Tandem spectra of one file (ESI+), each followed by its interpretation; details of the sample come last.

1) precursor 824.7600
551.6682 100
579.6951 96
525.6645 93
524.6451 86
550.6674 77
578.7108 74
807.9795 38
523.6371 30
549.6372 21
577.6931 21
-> Ion formula probably C51H100NO6+. The selected precursor is its M+2 isotope peak. RT 4235 s.

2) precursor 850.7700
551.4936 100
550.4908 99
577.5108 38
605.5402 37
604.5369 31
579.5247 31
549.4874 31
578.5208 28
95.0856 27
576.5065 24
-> Low-mass fragments fit 95.0856 C7H11+. RT 4236 s.

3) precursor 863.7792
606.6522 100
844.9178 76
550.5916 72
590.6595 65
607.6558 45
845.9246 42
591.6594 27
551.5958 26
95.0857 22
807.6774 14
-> Low-mass fragments fit 95.0857 C7H11+. RT 4238 s.

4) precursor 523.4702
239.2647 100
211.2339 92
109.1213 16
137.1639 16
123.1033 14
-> Ion formula C33H63O4+; adduct and structure open. This scan alone may not settle the call. RT 4246 s.

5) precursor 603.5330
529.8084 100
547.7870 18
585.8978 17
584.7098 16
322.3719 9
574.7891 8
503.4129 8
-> Ion formula probably C39H71O4+. RT 4246 s.

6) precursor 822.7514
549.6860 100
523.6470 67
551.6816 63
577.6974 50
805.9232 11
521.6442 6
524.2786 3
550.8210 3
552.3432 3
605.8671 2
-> Ion formula C51H100NO6+; adduct and structure open. This scan alone may not settle the call. RT 4248 s.

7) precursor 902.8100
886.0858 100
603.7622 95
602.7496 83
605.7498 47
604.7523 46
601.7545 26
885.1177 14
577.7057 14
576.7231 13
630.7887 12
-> Ion formula probably C57H108NO6+. This scan alone may not settle the call. RT 4251 s.

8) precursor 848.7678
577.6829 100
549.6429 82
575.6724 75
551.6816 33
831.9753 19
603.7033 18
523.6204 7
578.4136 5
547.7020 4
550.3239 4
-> Ion formula probably C53H102NO6+. RT 4253 s.

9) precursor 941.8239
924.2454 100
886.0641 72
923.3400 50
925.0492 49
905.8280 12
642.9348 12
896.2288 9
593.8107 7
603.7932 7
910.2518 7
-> Ion formula probably C59H109N2O6+. This ion alone may not settle the call. Some main peaks are unassigned, so the spectrum may be mixed. RT 4254 s.

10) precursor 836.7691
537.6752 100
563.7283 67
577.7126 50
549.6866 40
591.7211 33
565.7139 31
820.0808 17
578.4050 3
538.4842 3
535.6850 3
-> Ion formula C52H102NO6+; adduct and structure open. This scan alone may not settle the call. RT 4256 s.

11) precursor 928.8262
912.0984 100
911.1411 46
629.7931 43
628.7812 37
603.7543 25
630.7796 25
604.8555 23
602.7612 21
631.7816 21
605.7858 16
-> Ion formula probably C59H110NO6+. This scan alone may not settle the call. RT 4257 s.

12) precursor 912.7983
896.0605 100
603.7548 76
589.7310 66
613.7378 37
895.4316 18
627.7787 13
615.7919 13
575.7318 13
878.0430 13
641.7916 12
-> Ion formula probably C58H106NO6+. RT 4257 s.

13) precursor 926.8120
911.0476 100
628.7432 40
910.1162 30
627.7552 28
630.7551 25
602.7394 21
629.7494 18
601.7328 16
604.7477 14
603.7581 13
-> Ion formula probably C59H108NO6+. RT 4259 s.

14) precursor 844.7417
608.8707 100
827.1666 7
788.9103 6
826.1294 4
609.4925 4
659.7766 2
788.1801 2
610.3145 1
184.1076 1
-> Ion formula probably C53H98NO6+. This scan alone may not settle the call. Some main peaks are unassigned, so the spectrum may be mixed. RT 4262 s.

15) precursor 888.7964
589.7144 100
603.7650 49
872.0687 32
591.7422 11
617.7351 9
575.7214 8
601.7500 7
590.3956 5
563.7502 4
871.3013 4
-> Ion formula probably C56H106NO6+. This scan alone may not settle the call. RT 4265 s.

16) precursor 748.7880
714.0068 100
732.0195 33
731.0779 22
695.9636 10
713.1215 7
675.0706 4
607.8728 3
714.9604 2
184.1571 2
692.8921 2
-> Ion formula probably C50H102NO2+. This scan alone may not settle the call. Some main peaks are unassigned, so the spectrum may be mixed. RT 4265 s.

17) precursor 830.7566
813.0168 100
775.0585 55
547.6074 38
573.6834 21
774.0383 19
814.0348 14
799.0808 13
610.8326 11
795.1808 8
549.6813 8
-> Ion formula probably C53H100NO5+. This scan alone may not settle the call. RT 4268 s.

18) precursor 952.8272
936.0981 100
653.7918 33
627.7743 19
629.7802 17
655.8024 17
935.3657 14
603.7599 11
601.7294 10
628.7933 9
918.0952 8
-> Ion formula probably C61H110NO6+. This scan alone may not settle the call. Some main peaks are unassigned, so the spectrum may be mixed. RT 4271 s.

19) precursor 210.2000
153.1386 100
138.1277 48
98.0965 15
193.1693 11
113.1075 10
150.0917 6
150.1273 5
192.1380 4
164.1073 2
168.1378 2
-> No annotation. RT 4273 s.

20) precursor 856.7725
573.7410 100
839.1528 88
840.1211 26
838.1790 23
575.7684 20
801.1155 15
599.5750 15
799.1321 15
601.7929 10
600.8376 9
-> Ion formula probably C55H102NO5+. This scan alone may not settle the call. RT 4274 s.

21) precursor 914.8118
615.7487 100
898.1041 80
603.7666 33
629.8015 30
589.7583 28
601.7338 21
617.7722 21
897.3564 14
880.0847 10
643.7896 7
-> Ion formula probably C58H108NO6+. This scan alone may not settle the call. RT 4275 s.

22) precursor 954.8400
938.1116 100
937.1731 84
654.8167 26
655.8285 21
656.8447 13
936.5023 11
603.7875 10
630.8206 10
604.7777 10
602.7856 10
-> Ion formula probably C61H112NO6+. This scan alone may not settle the call. Some main peaks are unassigned, so the spectrum may be mixed. RT 4277 s.

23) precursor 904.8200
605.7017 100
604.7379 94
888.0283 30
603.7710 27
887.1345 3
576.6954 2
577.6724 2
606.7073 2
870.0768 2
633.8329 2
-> Ion formula probably C57H108NO6+. The selected precursor is its M+2 isotope peak. RT 4285 s.

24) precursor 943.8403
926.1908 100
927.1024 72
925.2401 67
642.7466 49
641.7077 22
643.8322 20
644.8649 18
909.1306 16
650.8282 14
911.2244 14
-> Ion formula probably C59H111N2O6+. This ion alone may not settle the call. RT 4286 s.

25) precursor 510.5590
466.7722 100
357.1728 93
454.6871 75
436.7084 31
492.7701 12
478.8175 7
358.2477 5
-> Ion formula C34H72NO+; adduct and structure open. This scan alone may not settle the call. RT 4291 s.

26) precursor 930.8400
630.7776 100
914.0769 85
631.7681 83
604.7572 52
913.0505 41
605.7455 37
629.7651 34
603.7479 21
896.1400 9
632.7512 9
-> Ion formula probably C59H110NO6+. The selected precursor is its M+2 isotope peak. RT 4293 s.

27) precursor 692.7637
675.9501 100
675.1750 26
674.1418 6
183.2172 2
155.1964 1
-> Reads as inorganic or metal-containing ion. This scan alone may not settle the call. RT 4296 s.

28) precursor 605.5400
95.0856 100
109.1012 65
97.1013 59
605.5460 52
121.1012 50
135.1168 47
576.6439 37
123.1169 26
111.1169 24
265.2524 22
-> Low-mass fragments fit 135.1168 C10H15+, 123.1169 C9H15+, 121.1012 C9H13+, 111.1169 C8H15+, 109.1012 C8H13+, 97.1013 C7H13+, 95.0856 C7H11+. Ranked ion formulas (unconfirmed): C39H74O2P+ 0.51; C41H69N2O+ 0.49. If right, neutral C39H73O2P, [M+H]+. RT 4296 s.

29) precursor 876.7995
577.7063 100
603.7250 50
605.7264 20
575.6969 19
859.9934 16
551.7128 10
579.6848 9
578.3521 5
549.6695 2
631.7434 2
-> Ion formula C55H106NO6+; adduct and structure open. This scan alone may not settle the call. RT 4298 s.

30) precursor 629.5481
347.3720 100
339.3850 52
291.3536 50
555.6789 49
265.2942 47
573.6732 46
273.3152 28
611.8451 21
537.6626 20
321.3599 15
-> Ion formula C41H73O4+; adduct and structure open. This scan alone may not settle the call. RT 4299 s.

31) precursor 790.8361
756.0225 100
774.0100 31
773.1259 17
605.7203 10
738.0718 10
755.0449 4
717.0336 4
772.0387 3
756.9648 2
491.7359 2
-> Ion formula probably C53H108NO2+. This scan alone may not settle the call. Some main peaks are unassigned, so the spectrum may be mixed. RT 4301 s.

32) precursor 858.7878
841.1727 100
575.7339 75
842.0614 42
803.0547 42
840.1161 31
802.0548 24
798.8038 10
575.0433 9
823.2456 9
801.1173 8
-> Ion formula probably C55H104NO5+. This scan alone may not settle the call. RT 4301 s.

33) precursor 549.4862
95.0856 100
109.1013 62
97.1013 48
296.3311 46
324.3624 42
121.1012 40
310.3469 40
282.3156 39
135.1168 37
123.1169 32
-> Ion formula probably C35H65O4+. RT 4301 s.
Fragment ions: 135.1168 C10H15+; 123.1169 C9H15+; 121.1012 C9H13+; 109.1013 C8H13+; 97.1013 C7H13+; 95.0856 C7H11+

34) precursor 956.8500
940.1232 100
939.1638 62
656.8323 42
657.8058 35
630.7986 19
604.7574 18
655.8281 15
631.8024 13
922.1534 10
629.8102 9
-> Ion formula probably C61H112NO6+. The selected precursor is its M+2 isotope peak. RT 4303 s.

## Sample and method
Organism: Homo sapiens
Mass spectrometer: LTQ Orbitrap Velos
Preparation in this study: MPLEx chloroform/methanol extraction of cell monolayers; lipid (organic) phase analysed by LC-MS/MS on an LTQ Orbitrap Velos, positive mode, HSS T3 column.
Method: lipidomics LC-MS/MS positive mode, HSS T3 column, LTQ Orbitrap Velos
Time: 36 h
Treatment: icMERS-CoV infection
Material: primary human airway epithelial cells
Study: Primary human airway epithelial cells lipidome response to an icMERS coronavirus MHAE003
